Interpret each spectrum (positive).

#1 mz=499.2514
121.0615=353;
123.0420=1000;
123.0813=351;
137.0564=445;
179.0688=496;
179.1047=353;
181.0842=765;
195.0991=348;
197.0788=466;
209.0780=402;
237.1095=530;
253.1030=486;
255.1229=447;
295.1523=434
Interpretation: No annotation. RT = 6.6 min

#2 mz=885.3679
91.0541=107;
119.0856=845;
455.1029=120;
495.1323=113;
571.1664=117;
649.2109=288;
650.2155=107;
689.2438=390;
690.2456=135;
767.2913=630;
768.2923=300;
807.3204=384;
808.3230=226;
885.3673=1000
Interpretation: Tentatively CC(C)(c1ccccc1)c1ccc(OP2(=O)OCC3(CO2)COP(=O)(Oc2ccc(C(C)(C)c4ccccc4)cc2C(C)(C)c2ccccc2)OC3)c(C(C)(C)c2ccccc2)c1 (C53H58O8P2, [M+H]+). Estimated probability 0.55. RT = 6.7 min.
Candidates for C53H58O8P2 [M+H]+, with the chance of each: CC(C)(c1ccccc1)c1ccc(OP2(=O)OCC3(CO2)COP(=O)(Oc2ccc(C(C)(C)c4ccccc4)cc2C(C)(C)c2ccccc2)OC3)c(C(C)(C)c2ccccc2)c1, p=55% | not listed, p=45%
Peak assignments: m/z 91.0541 C7H7+ | m/z 119.0856 C9H11+ | m/z 807.3204 C47H53O8P2+ | m/z 885.3673 C53H59O8P2+ (precursor)

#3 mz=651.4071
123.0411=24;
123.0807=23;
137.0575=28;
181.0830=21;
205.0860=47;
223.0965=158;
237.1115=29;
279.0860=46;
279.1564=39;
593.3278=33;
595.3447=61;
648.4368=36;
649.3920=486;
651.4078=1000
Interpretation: Mass differences fit C4H8 to 595.3447. Formula candidates: C34H60NaO10+, score 0.13. RT = 6.7 min

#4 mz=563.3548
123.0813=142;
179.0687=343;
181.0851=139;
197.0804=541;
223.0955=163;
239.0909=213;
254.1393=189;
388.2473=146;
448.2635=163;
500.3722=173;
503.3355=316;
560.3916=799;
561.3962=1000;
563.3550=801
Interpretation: Ion formula probably C30H52NaO8+. This scan alone may not settle the call. Estimated probability 0.69. RT = 6.7 min.
Peak assignments: m/z 179.0687 C8H12NaO3+ | m/z 197.0804 C10H13O4+ | m/z 503.3355 C28H48NaO6+ | m/z 563.3550 C30H52NaO8+ (precursor)

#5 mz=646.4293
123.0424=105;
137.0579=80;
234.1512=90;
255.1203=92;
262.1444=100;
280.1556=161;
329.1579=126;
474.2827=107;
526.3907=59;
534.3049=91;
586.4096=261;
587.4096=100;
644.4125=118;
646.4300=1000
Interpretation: Mass differences fit C2H4O2 to 586.4096. RT = 6.7 min

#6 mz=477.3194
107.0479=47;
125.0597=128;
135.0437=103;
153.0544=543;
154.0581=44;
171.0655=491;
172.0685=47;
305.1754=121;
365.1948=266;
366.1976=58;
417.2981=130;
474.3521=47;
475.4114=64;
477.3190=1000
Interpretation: Likely formula C26H46O6 ([M+Na]+, ion C26H46NaO6+). Estimated probability 0.89. RT = 6.7 min.
Candidates for C26H46O6 [M+Na]+, with the chance of each: CCCCC(CC)COC(=O)C1CCC(OC(C)=O)CC1C(=O)OCC(CC)CCCC (in silico), p=6% | CCCCC(CC)COC(=O)C1CC(OC(C)=O)CC(C(=O)OCC(CC)CCCC)C1 (in silico), p=4% | not listed, p=90%
Peak assignments: m/z 107.0479 C5H8NaO+ | m/z 125.0597 C7H9O2+ | m/z 135.0437 C8H7O2+ | m/z 153.0544 C8H9O3+ | m/z 171.0655 C8H11O4+ | m/z 365.1948 C18H30NaO6+ | m/z 417.2981 C24H42NaO4+ | m/z 477.3190 C26H46NaO6+ (precursor)

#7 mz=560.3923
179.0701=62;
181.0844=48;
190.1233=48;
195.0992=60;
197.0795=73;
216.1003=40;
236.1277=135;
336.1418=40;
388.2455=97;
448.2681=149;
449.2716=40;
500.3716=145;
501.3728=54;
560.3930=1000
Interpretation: Ion formula probably C31H55NNaO6+. This scan alone may not settle the call. Estimated probability 0.72. RT = 6.7 min.
Peak assignments: m/z 179.0701 C10H11O3+ | m/z 190.1233 C12H16NO+ | m/z 216.1003 C11H15NNaO2+ | m/z 336.1418 C15H23NNaO6+ | m/z 388.2455 C21H35NNaO4+ | m/z 448.2681 C23H39NNaO6+ | m/z 500.3716 C29H51NNaO4+ | m/z 560.3930 C31H55NNaO6+ (precursor)

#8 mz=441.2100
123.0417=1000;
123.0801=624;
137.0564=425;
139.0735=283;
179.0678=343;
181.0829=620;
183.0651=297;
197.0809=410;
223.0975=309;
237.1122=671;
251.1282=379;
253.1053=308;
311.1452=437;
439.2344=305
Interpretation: Likely formula C20H34O9 ([M+Na]+, ion C20H34NaO9+). This scan alone may not settle the call. Estimated probability 0.79. RT = 6.7 min.
Peak assignments: m/z 139.0735 C6H12NaO2+ | m/z 179.0678 C8H12NaO3+ | m/z 183.0651 C9H11O4+ | m/z 197.0809 C10H13O4+ | m/z 223.0975 C12H15O4+ | m/z 251.1282 C14H19O4+ | m/z 253.1053 C11H18NaO5+ | m/z 311.1452 C14H24NaO6+

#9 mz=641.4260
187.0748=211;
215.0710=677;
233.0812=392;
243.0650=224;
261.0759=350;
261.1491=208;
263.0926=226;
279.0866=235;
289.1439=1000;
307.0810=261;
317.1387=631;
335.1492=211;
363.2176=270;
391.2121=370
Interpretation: Ion formula probably C35H61O10+. Another ion of the same compound would help confirm this. Estimated probability 0.63. RT = 6.8 min.
Peak assignments: m/z 187.0748 C12H11O2+ | m/z 215.0710 C13H11O3+ | m/z 233.0812 C13H13O4+ | m/z 243.0650 C14H11O4+ | m/z 261.0759 C14H13O5+ | m/z 261.1491 C16H21O3+ | m/z 263.0926 C14H15O5+ | m/z 279.0866 C14H15O6+ | m/z 289.1439 C17H21O4+ | m/z 307.0810 C15H15O7+ | m/z 317.1387 C18H21O5+ | m/z 335.1492 C18H23O6+ | m/z 363.2176 C21H31O5+

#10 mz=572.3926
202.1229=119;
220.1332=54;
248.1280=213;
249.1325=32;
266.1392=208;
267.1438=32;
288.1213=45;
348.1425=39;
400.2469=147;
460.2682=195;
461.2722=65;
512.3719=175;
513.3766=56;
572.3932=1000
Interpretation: Mass differences fit C2H4O2 to 512.3719. RT = 6.8 min

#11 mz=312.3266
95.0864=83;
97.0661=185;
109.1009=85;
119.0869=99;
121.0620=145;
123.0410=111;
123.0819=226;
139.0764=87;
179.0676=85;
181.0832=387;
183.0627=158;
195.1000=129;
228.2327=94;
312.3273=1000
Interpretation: Low-mass fragments fit 109.1009 C8H13+, 97.0661 C6H9O+, 95.0864 C7H11+. RT = 6.8 min

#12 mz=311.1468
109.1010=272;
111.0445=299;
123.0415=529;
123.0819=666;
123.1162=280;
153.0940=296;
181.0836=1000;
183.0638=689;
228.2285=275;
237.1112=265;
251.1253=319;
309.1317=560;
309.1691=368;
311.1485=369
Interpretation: Ion formula probably C14H24NaO6+. Estimated probability 0.55. RT = 6.9 min.
Peak assignments: m/z 109.1010 C8H13+ | m/z 111.0445 C6H7O2+ | m/z 123.1162 C9H15+ | m/z 183.0638 C7H12NaO4+ | m/z 251.1253 C12H20NaO4+ | m/z 311.1485 C14H24NaO6+ (precursor)

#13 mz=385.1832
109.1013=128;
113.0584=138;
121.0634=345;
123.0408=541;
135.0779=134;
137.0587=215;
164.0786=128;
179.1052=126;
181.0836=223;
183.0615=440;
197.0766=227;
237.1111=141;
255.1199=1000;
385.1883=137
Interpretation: Ion formula probably C17H30NaO8+. Estimated probability 0.60. RT = 6.9 min.
Peak assignments: m/z 109.1013 C8H13+ | m/z 113.0584 C4H10NaO2+ | m/z 121.0634 C6H10NaO+ | m/z 135.0779 C7H12NaO+ | m/z 179.1052 C9H16NaO2+ | m/z 255.1199 C11H20NaO5+ | m/z 385.1883 C17H30NaO8+ (precursor)

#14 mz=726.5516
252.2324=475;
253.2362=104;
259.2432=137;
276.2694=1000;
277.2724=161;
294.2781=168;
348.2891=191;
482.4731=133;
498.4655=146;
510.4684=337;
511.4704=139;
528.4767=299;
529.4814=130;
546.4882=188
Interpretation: Likely the lipid HexCer 35:3;O3 (C41H75NO9, [M+H]+). Estimated probability 0.90. RT = 7.0 min.
Peak assignments: m/z 252.2324 C16H30NO+ | m/z 259.2432 C19H31+ | m/z 276.2694 C19H34N+ | m/z 294.2781 C19H36NO+ | m/z 348.2891 C22H38NO2+ | m/z 482.4731 C34H60N+ | m/z 498.4655 C34H60NO+ | m/z 528.4767 C35H62NO2+ | m/z 546.4882 C35H64NO3+

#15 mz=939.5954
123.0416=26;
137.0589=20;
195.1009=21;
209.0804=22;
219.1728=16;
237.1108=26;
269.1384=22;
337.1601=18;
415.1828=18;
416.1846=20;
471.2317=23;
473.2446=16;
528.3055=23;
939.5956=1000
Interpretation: Tentatively CC(C)(C)c1cc(CCC(=O)OCC(CO)(COC(=O)CCc2cc(C(C)(C)C)c(O)c(C(C)(C)C)c2)COC(=O)CCc2cc(C(C)(C)C)c(O)c(C(C)(C)C)c2)cc(C(C)(C)C)c1O (C56H84O10, [M+Na]+). Another ion of the same compound would help confirm this. Estimated probability 0.60. RT = 7.0 min.
Peak assignments: m/z 219.1728 C13H24NaO+ | m/z 269.1384 C14H21O5+ | m/z 416.1846 C23H28O7+• | m/z 939.5956 C56H84NaO10+ (precursor)

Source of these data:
Organism or sample type: Hansfordia pulvinata
Mass spectrometer: impact HD
Study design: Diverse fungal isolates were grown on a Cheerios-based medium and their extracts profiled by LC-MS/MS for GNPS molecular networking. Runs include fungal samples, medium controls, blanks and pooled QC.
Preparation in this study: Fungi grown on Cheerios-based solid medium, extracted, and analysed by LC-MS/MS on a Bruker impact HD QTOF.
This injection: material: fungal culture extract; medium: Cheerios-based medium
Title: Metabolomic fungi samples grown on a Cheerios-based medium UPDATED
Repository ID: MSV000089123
